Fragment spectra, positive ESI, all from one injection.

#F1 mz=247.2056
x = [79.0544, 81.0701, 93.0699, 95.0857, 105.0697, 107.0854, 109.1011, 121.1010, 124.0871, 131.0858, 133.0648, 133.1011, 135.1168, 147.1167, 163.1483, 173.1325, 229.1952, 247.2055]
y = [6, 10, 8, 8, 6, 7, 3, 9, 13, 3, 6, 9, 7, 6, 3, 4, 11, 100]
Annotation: The ion is C17H27O+. Confidence 1.00. Eluted at 7.0 min.
Peak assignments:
79.0544 C6H7+ (loss of C11H20O)
81.0701 C6H9+ (loss of C11H18O)
93.0699 C7H9+ (loss of C10H18O)
95.0857 C7H11+ (loss of C10H16O)
105.0697 C8H9+ (loss of C9H18O)
107.0854 C8H11+ (loss of C9H16O)
109.1011 C8H13+ (loss of C9H14O)
121.1010 C9H13+ (loss of C8H14O)
131.0858 C10H11+ (loss of C7H16O)
133.0648 C9H9O+ (loss of C8H18)
133.1011 C10H13+ (loss of C7H14O)
135.1168 C10H15+ (loss of C7H12O)
147.1167 C11H15+ (loss of C6H12O)
163.1483 C12H19+ (loss of C5H8O)
173.1325 C13H17+ (loss of C4H10O)
229.1952 C17H25+ (loss of H2O)
247.2055 C17H27O+ (precursor)

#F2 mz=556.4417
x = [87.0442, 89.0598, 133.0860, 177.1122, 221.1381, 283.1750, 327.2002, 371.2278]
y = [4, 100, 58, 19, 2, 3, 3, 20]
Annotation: Likely Octaethylene glycol monododecyl ether, CCCCCCCCCCCCOCCOCCOCCOCCOCCOCCOCCOCCO or a close isomer (C28H58O9, [M+NH4]+). Likely class: Organooxygen compounds. Confidence 0.75. Eluted at 7.0 min.
Peak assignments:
87.0442 C4H7O2+
89.0598 C4H9O2+
133.0860 C6H13O3+
177.1122 C8H17O4+
371.2278 C16H35O9+ (loss of C12H27N)
Possible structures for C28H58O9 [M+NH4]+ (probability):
Octaethylene glycol monododecyl ether, CCCCCCCCCCCCOCCOCCOCCOCCOCCOCCOCCOCCO 0.75
none of these 0.25

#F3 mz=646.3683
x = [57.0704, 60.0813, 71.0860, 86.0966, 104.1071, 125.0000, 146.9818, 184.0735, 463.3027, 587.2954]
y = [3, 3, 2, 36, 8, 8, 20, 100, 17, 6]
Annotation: Tentative composition C30H58NNaO10P+. Confidence 0.65. Eluted at 7.0 min.
Peak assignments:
86.0966 C5H12N+
104.1071 C5H14NO+
146.9818 C2H5NaO4P+
463.3027 C25H44NaO6+ (loss of C5H14NO4P)
587.2954 C27H49NaO10P+ (loss of C3H9N)

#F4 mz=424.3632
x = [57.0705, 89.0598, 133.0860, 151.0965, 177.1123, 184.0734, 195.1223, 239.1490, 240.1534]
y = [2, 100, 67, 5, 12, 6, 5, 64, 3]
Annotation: Likely Laureth-5, CCCCCCCCCCCCOCCOCCOCCOCCOCCO or a close isomer (C22H46O6, [M+NH4]+). Likely class: Organooxygen compounds. Confidence 0.78. Eluted at 7.0 min.
Peak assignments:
151.0965 C6H15O4+
195.1223 C8H19O5+
239.1490 C10H23O6+ (loss of C12H27N)
Possible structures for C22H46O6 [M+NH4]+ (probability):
Laureth-5, CCCCCCCCCCCCOCCOCCOCCOCCOCCO 0.49
CCCCCCCCCCC(C)OCCOCCOCCOCCOCCO 0.17
CCCCCCCCCC(CC)OCCOCCOCCOCCOCCO 0.09
CCCCCCCC(CCCC)OCCOCCOCCOCCOCCO 0.04
none of these 0.21

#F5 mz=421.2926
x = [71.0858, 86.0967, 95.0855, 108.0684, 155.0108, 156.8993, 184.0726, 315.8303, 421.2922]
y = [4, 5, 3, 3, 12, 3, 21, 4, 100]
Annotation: Small ions: 95.0855 C7H11+, 86.0967 C5H12N+, 71.0858 C5H11+. Formula: undetermined. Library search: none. Eluted at 7.0 min.

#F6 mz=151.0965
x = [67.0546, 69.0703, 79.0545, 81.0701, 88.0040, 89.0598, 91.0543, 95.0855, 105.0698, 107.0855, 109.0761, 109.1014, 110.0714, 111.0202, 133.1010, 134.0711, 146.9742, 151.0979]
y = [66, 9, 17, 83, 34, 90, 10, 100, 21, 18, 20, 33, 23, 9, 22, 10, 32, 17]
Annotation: The ion is C6H15O4+. Eluted at 7.0 min.

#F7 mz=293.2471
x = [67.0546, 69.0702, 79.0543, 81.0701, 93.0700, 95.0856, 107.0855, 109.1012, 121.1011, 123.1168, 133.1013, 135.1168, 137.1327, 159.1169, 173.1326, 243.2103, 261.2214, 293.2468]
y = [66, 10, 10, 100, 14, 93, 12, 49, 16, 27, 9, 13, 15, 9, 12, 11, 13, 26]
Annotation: A weak lead: FA 18:3 methyl ester, C19H32O2, [M+H]+. Confidence 0.59. Eluted at 7.1 min.
Peak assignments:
67.0546 C5H7+
69.0702 C5H9+
79.0543 C6H7+
81.0701 C6H9+
93.0700 C7H9+
95.0856 C7H11+ (loss of C12H22O2)
107.0855 C8H11+ (loss of C11H22O2)
109.1012 C8H13+ (loss of C11H20O2)
121.1011 C9H13+ (loss of C10H20O2)
123.1168 C9H15+ (loss of C10H18O2)
133.1013 C10H13+ (loss of C9H20O2)
135.1168 C10H15+ (loss of C9H18O2)
137.1327 C10H17+ (loss of C9H16O2)
159.1169 C12H15+ (loss of C7H18O2)
243.2103 C18H27+ (loss of CH6O2)
261.2214 C18H29O+ (loss of CH4O)
293.2468 C19H33O2+ (precursor)

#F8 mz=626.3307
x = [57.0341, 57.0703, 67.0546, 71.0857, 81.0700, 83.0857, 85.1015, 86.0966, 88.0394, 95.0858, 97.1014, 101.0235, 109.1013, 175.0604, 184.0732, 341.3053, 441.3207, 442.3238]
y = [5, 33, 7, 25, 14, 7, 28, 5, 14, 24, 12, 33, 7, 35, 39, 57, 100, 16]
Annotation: Tentative composition C28H53NO12P+. Confidence 0.62. Eluted at 7.1 min.
Peak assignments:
57.0341 C3H5O+
57.0703 C4H9+
67.0546 C5H7+
71.0857 C5H11+
81.0700 C6H9+
83.0857 C6H11+
85.1015 C6H13+
86.0966 C5H12N+
88.0394 C3H6NO2+
95.0858 C7H11+
97.1014 C7H13+
101.0235 C4H5O3+
109.1013 C8H13+
175.0604 C7H11O5+
184.0732 C5H15NO4P+
341.3053 C21H41O3+
441.3207 C25H45O6+ (loss of C3H8NO6P)

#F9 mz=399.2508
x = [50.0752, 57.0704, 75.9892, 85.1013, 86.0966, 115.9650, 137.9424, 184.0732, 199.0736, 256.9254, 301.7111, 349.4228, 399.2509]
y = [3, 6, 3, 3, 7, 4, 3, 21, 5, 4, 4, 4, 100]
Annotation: Small ions: 86.0966 C5H12N+, 85.1013 C6H13+, 57.0704 C4H9+. Formula: undetermined. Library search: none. Eluted at 7.1 min.

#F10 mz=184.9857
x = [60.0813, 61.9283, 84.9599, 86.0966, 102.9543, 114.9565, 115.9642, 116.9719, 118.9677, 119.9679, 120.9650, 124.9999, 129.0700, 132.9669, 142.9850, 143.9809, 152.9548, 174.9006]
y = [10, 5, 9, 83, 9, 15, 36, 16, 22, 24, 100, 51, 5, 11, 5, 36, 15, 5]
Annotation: Reads as inorganic or metal-containing ion. Confidence 0.80. Eluted at 7.1 min.

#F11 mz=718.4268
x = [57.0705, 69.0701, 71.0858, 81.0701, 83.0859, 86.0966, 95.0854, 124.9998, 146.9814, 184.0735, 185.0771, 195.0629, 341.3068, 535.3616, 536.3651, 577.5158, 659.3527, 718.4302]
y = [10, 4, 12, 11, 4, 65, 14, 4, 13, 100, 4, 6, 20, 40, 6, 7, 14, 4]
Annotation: Tentative composition C34H66NNaO11P+. Likely class: Glycerophospholipids. Confidence 0.84. Eluted at 7.1 min.
Peak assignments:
57.0705 C4H9+
71.0858 C5H11+
81.0701 C6H9+
83.0859 C6H11+
86.0966 C5H12N+
95.0854 C7H11+
146.9814 C2H5NaO4P+
195.0629 C8H12NaO4+
341.3068 C21H41O3+
659.3527 C31H57NaO11P+ (loss of C3H9N)
718.4302 C34H66NNaO11P+ (precursor)

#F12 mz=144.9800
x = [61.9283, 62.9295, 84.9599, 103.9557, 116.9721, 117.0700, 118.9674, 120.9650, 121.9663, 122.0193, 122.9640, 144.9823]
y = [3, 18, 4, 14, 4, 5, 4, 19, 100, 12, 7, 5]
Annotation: Reads as inorganic or metal-containing ion. Confidence 0.80. Eluted at 7.1 min.

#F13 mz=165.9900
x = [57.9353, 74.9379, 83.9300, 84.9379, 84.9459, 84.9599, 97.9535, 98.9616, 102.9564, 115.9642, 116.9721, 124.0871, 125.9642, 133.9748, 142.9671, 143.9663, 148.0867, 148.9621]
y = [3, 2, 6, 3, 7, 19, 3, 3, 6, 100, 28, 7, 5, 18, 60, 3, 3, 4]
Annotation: Reads as inorganic or metal-containing ion. Confidence 0.80. Eluted at 7.1 min.

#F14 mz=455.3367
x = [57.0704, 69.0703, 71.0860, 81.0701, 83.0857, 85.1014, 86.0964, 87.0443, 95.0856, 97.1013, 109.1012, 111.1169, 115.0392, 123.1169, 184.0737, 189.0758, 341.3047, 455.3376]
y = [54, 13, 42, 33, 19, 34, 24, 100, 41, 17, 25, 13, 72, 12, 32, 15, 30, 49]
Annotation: Small ions: 123.1169 C9H15+, 115.0392 C5H7O3+, 111.1169 C8H15+, 109.1012 C8H13+, 97.1013 C7H13+, 95.0856 C7H11+, 87.0443 C4H7O2+, 86.0964 C5H12N+, 85.1014 C6H13+, 83.0857 C6H11+, 81.0701 C6H9+, 71.0860 C5H11+, 69.0703 C5H9+, 57.0704 C4H9+. Formula: undetermined. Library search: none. Eluted at 7.1 min.

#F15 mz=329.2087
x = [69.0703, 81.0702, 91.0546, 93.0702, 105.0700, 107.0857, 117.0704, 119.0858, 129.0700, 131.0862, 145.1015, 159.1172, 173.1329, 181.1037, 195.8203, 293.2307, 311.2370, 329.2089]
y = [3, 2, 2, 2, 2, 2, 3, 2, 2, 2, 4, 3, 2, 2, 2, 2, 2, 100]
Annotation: Likely formula C19H30O3 ([M+Na]+, ion C19H30NaO3+). Confidence 0.71. Eluted at 7.1 min.
Peak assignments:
69.0703 C5H9+
81.0702 C6H9+
91.0546 C7H7+
93.0702 C7H9+
105.0700 C8H9+
107.0857 C8H11+
117.0704 C9H9+
119.0858 C9H11+
129.0700 C10H9+
131.0862 C10H11+ (loss of C9H19NaO3)
145.1015 C11H13+ (loss of C8H17NaO3)
159.1172 C12H15+ (loss of C7H15NaO3)
173.1329 C13H17+ (loss of C6H13NaO3)
329.2089 C19H30NaO3+ (precursor)
Possible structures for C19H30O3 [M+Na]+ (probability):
CC12CC(O)C3C(CCC4CC(O)CCC43C)C1CCC2=O 0.32
Androstenetriol, CC12CCC(O)CC1=CCC1C2CCC2(C)C(O)C(O)CC12 0.07
CC12CCC3C(CC(O)C4CC(=O)CCC43C)C1CC(O)C2 0.05
none of these 0.56

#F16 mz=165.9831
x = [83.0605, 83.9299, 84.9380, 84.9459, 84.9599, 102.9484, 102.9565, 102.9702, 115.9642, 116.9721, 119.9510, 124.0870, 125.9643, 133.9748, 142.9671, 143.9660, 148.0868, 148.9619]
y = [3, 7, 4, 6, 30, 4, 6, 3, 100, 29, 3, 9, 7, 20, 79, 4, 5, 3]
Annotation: Reads as inorganic or metal-containing ion. Confidence 0.80. Eluted at 7.2 min.

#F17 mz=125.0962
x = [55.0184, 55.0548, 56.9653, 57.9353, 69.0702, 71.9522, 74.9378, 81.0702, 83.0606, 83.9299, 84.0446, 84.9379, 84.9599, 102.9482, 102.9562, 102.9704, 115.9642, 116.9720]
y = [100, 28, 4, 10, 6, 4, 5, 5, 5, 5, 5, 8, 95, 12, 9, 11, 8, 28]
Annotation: The ion is C8H13O+. Eluted at 7.2 min.

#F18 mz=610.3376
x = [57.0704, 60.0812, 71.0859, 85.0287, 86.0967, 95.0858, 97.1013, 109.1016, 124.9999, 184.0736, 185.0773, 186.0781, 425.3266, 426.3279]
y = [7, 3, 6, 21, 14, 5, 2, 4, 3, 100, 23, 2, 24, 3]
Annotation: A weak lead: PS 22:1;O, C28H52NO11P, [M+H]+. Confidence 0.77. Eluted at 7.2 min.
Peak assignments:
57.0704 C4H9+
71.0859 C5H11+
85.0287 C4H5O2+
86.0967 C5H12N+
95.0858 C7H11+
109.1016 C8H13+
184.0736 C5H15NO4P+
425.3266 C25H45O5+ (loss of C3H8NO6P)

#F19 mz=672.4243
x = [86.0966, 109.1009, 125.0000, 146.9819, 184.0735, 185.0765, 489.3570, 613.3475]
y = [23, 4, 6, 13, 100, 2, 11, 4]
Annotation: Tentative composition C33H64NNaO9P+. Likely class: Glycerophospholipids. Confidence 0.63. Eluted at 7.2 min.
Peak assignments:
86.0966 C5H12N+
146.9819 C2H5NaO4P+

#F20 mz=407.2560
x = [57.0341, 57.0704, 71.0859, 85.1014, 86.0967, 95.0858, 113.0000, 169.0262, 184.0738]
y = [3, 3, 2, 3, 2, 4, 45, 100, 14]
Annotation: Likely formula C20H39O6P ([M+H]+, ion C20H40O6P+). Confidence 0.80. Eluted at 7.2 min.
Peak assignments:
113.0000 CH6O4P+
169.0262 C4H10O5P+
Possible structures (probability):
CCCCCCCCCCCCCCCC(=O)OCC1COP(=O)(OC)O1 as [M+H]+ (in silico) 0.16
CCCCCCCCCCCCCCCC(=O)OCC(O)COP(=O)(O)OC as [M+H-H2O]+ 0.09
none of these 0.75

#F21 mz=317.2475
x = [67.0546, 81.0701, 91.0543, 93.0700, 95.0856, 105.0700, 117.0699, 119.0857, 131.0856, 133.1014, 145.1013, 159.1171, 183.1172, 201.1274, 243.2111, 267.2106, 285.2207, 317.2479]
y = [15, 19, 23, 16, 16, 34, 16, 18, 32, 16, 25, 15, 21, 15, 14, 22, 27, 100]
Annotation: Likely formula C21H32O2 ([M+H]+, ion C21H33O2+). Likely class: Fatty Acyls. Confidence 0.74. Eluted at 7.2 min.
Peak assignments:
67.0546 C5H7+
81.0701 C6H9+
91.0543 C7H7+
93.0700 C7H9+
95.0856 C7H11+
105.0700 C8H9+
117.0699 C9H9+
119.0857 C9H11+ (loss of C12H22O2)
131.0856 C10H11+ (loss of C11H22O2)
133.1014 C10H13+ (loss of C11H20O2)
145.1013 C11H13+ (loss of C10H20O2)
159.1171 C12H15+ (loss of C9H18O2)
201.1274 C14H17O+ (loss of C7H16O)
243.2111 C18H27+ (loss of C3H6O2)
267.2106 C20H27+ (loss of CH6O2)
285.2207 C20H29O+ (loss of CH4O)
317.2479 C21H33O2+ (precursor)

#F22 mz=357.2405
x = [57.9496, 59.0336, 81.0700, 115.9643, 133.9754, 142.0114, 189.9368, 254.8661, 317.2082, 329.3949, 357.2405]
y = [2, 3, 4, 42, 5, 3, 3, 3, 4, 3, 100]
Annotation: Tentative composition C21H34NaO3+. This ion alone may not settle the call. Eluted at 7.2 min.

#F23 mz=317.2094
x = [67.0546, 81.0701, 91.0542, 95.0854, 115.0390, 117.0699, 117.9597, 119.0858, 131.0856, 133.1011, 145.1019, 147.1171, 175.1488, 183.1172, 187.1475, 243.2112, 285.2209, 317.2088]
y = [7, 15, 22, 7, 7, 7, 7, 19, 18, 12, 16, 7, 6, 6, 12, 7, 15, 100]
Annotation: Likely formula C18H30O3 ([M+Na]+, ion C18H30NaO3+). This ion alone may not settle the call. Confidence 0.76. Eluted at 7.3 min.
Peak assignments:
67.0546 C5H7+
81.0701 C6H9+
91.0542 C7H7+
95.0854 C7H11+
115.0390 C5H7O3+
117.0699 C9H9+
119.0858 C9H11+ (loss of C9H19NaO3)
131.0856 C10H11+ (loss of C8H19NaO3)
133.1011 C10H13+ (loss of C8H17NaO3)
145.1019 C11H13+ (loss of C7H17NaO3)
147.1171 C11H15+ (loss of C7H15NaO3)
175.1488 C13H19+ (loss of C5H11NaO3)
187.1475 C14H19+ (loss of C4H11NaO3)
243.2112 C18H27+ (loss of H3NaO3)
317.2088 C18H30NaO3+ (precursor)

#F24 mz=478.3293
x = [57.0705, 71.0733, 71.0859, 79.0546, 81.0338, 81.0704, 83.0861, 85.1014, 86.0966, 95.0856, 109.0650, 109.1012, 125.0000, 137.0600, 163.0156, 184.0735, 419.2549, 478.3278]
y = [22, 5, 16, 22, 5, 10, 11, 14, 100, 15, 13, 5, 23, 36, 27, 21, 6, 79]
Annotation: Probably LPC 16:0, C24H50NO7P, as [M+H-H2O]+. Confidence 0.74. Eluted at 7.3 min.
Peak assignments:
57.0705 C4H9+
71.0859 C5H11+
79.0546 C6H7+
81.0338 C5H5O+
81.0704 C6H9+
83.0861 C6H11+
85.1014 C6H13+
86.0966 C5H12N+
95.0856 C7H11+
109.0650 C7H9O+
109.1012 C8H13+
125.0000 C2H6O4P+
137.0600 C8H9O2+
163.0156 C5H8O4P+
184.0735 C5H15NO4P+
419.2549 C21H40O6P+ (loss of C3H9N)
478.3278 C24H49NO6P+ (precursor)

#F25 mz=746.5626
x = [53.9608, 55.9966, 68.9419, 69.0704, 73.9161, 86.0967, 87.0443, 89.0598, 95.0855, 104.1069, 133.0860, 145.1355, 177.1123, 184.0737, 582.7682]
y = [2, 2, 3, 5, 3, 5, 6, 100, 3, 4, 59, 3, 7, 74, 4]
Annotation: Small ions: 133.0860 C6H13O3+, 89.0598 C4H9O2+, 87.0443 C4H7O2+, 86.0967 C5H12N+, 69.0704 C5H9+. Formula: undetermined. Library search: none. Eluted at 7.3 min.

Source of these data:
Organism: Mus musculus
Instrument: Q Exactive
Preparation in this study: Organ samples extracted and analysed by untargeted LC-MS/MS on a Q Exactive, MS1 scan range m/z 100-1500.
Sex: female
Material: heart
Project: ABX 3D Mouse Plates 22-28
